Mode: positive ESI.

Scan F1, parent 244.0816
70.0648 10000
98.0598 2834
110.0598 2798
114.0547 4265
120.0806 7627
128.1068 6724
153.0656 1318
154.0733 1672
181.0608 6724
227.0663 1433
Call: [M+H-H2O]+ of C10H15NO7; best candidate, uncertain: 2-(3-carboxypropanoylamino)hexanedioic acid, O=C(O)CCCC(NC(=O)CCC(=O)O)C(=O)O. Class: Carboxylic acids and derivatives. This scan alone may not settle the call. Elutes at 1.5 min.
Candidates, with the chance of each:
2-(3-carboxypropanoylamino)hexanedioic acid, O=C(O)CCCC(NC(=O)CCC(=O)O)C(=O)O as [M+H-H2O]+ (0.55)
2-(2,5-dioxopyrrolidin-1-yl)hexanedioic acid, O=C(O)CCCC(C(=O)O)N1C(=O)CCC1=O as [M+H]+ (0.04)
something else (0.41)
Peak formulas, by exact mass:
128.1068: C7H14NO+
120.0806: C8H10N+
114.0547: C5H8NO2+
110.0598: C6H8NO+
98.0598: C5H8NO+
70.0648: C4H8N+

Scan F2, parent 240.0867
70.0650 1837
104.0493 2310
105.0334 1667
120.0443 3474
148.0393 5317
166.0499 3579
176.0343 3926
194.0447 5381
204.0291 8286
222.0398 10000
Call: C11H14NO5+; most likely C11H13NO5 as [M+H]+. No structure assigned. Elutes at 1.5 min.
Peak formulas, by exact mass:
194.0447: C9H8NO4+ loss of C2H6O
176.0343: C9H6NO3+ loss of C2H8O2
166.0499: C8H8NO3+ loss of C3H6O2
148.0393: C8H6NO2+ loss of C3H8O3
120.0443: C7H6NO+
105.0334: C7H5O+
104.0493: C7H6N+
70.0650: C4H8N+

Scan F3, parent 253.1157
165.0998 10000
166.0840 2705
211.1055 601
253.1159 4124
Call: Likely N,N'-Diacetyl-lysine, CC(=O)NCCCCC(NC(C)=O)C(=O)O (C10H18N2O4, [M+Na]+). Class: Carboxylic acids and derivatives. Elutes at 1.5 min.
Candidates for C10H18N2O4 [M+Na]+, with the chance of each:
N,N'-Diacetyl-lysine, CC(=O)NCCCCC(NC(C)=O)C(=O)O (0.80)
something else (0.20)
Peak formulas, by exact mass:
253.1159: precursor
211.1055: C8H16N2NaO3+ loss of C2H2O
166.0840: C7H13NNaO2+ loss of C3H5NO2
165.0998: C7H14N2NaO+ loss of C3H4O3

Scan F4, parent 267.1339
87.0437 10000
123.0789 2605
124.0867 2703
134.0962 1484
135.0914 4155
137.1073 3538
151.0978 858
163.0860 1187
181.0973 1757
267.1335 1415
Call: C13H19N2O4+; most likely C13H18N2O4 as [M+H]+. No structure assigned. Class: Carboxylic acids and derivatives. This scan alone may not settle the call. Elutes at 1.6 min.
Peak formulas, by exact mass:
267.1335: precursor
181.0973: C9H13N2O2+ loss of C4H6O2
163.0860: C9H11N2O+
137.1073: C8H13N2+
135.0914: C8H11N2+
134.0962: C9H12N+
87.0437: C4H7O2+

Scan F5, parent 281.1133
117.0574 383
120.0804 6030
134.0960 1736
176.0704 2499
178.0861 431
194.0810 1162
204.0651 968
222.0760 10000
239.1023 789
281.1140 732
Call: C13H17N2O5+; most likely C13H16N2O5 as [M+H]+. No structure assigned. Elutes at 1.6 min.
Peak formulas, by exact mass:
281.1140: precursor
239.1023: C11H15N2O4+ loss of C2H2O
222.0760: C11H12NO4+ loss of C2H5NO
204.0651: C11H10NO3+ loss of C2H7NO2
194.0810: C10H12NO3+ loss of C3H5NO2
178.0861: C10H12NO2+
176.0704: C10H10NO2+
134.0960: C9H12N+
120.0804: C8H10N+

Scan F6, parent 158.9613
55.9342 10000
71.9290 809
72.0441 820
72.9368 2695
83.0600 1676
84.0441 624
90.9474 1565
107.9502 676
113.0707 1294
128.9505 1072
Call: Likely inorganic or metal-containing ion. Elutes at 1.6 min.

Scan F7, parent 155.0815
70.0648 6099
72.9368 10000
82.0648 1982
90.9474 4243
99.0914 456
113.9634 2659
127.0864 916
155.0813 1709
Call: Ion formula probably C7H11N2O2+. Some main peaks are unassigned, so the spectrum may be mixed. Elutes at 1.7 min.

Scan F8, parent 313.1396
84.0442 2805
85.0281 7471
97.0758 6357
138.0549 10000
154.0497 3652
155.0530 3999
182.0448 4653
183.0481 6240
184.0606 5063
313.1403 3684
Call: Ion formula probably C14H21N2O6+. Elutes at 1.7 min.
Peak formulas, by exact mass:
313.1403: precursor
184.0606: C8H10NO4+
182.0448: C8H8NO4+
154.0497: C7H8NO3+
138.0549: C7H8NO2+
97.0758: C5H9N2+
85.0281: C4H5O2+
84.0442: C4H6NO+

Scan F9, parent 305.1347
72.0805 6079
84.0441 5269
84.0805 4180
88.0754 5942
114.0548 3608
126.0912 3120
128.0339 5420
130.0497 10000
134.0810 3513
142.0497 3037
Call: Ion formula probably C12H21N2O7+. Elutes at 1.7 min.
Peak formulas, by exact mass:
142.0497: C6H8NO3+
134.0810: C5H12NO3+
130.0497: C5H8NO3+
128.0339: C5H6NO3+
126.0912: C7H12NO+
114.0548: C5H8NO2+
88.0754: C4H10NO+
84.0805: C5H10N+
84.0441: C4H6NO+
72.0805: C4H10N+

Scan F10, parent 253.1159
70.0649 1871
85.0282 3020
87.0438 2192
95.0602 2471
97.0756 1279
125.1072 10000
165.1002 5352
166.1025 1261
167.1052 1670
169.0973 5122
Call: [M+Na]+ of C10H18N2O4; best candidate, uncertain: N,N'-Diacetyl-lysine, CC(=O)NCCCCC(NC(C)=O)C(=O)O. Class: Carboxylic acids and derivatives. This scan alone may not settle the call. Elutes at 1.7 min.
Candidates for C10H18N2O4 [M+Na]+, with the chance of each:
N,N'-Diacetyl-lysine, CC(=O)NCCCCC(NC(C)=O)C(=O)O (0.59)
something else (0.41)
Peak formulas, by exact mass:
169.0973: C8H13N2O2+ loss of C2H5NaO2
165.1002: C7H14N2NaO+ loss of C3H4O3
125.1072: C7H13N2+
97.0756: C5H9N2+
95.0602: C5H7N2+
87.0438: C4H7O2+
85.0282: C4H5O2+
70.0649: C4H8N+

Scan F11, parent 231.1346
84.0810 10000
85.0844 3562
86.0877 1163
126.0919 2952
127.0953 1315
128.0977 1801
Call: Likely N,N'-Diacetyl-lysine, CC(=O)NCCCCC(NC(C)=O)C(=O)O (C10H18N2O4, [M+H]+). Elutes at 1.7 min.
Candidates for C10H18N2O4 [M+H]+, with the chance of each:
N,N'-Diacetyl-lysine, CC(=O)NCCCCC(NC(C)=O)C(=O)O (0.75)
something else (0.25)
Peak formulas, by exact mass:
126.0919: C7H12NO+
84.0810: C5H10N+

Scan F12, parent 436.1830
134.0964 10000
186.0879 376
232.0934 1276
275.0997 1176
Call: Fragments with one fitting formula: 134.0964 C9H12N+. Tentative formulas, best first: C18H30NO11+ (84% of fragment height). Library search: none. Elutes at 1.7 min.

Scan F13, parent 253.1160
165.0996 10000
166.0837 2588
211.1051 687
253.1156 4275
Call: Likely N,N'-Diacetyl-lysine, CC(=O)NCCCCC(NC(C)=O)C(=O)O (C10H18N2O4, [M+Na]+). Class: Carboxylic acids and derivatives. Elutes at 1.7 min.
Candidates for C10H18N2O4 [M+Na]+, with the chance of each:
N,N'-Diacetyl-lysine, CC(=O)NCCCCC(NC(C)=O)C(=O)O (0.80)
something else (0.20)
Peak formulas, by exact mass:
253.1156: precursor
211.1051: C8H16N2NaO3+ loss of C2H2O
166.0837: C7H13NNaO2+ loss of C3H5NO2
165.0996: C7H14N2NaO+ loss of C3H4O3

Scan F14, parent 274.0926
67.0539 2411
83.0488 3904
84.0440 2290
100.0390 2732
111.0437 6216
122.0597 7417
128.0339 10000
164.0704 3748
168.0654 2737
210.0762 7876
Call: C11H16NO7+; most likely C11H15NO7 as [M+H]+. No structure assigned. Elutes at 1.8 min.
Peak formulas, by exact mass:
210.0762: C10H12NO4+ loss of CH2O2 + H2O
168.0654: C8H10NO3+
164.0704: C9H10NO2+
128.0339: C5H6NO3+
122.0597: C7H8NO+
111.0437: C6H7O2+
100.0390: C4H6NO2+
84.0440: C4H6NO+
83.0488: C5H7O+
67.0539: C5H7+

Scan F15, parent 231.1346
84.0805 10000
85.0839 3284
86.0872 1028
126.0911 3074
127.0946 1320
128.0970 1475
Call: Likely N,N'-Diacetyl-lysine, CC(=O)NCCCCC(NC(C)=O)C(=O)O (C10H18N2O4, [M+H]+). Elutes at 1.8 min.
Candidates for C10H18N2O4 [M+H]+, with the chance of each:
N,N'-Diacetyl-lysine, CC(=O)NCCCCC(NC(C)=O)C(=O)O (0.75)
something else (0.25)
Peak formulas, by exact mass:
126.0911: C7H12NO+
84.0805: C5H10N+

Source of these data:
Species: Amycolatopsis japonicum
MS platform: Orbitrap ID-X
Preparation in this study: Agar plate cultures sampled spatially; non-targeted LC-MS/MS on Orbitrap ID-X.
Setting: agar plate
Genotype: EDDS gene deletion mutant
Dataset: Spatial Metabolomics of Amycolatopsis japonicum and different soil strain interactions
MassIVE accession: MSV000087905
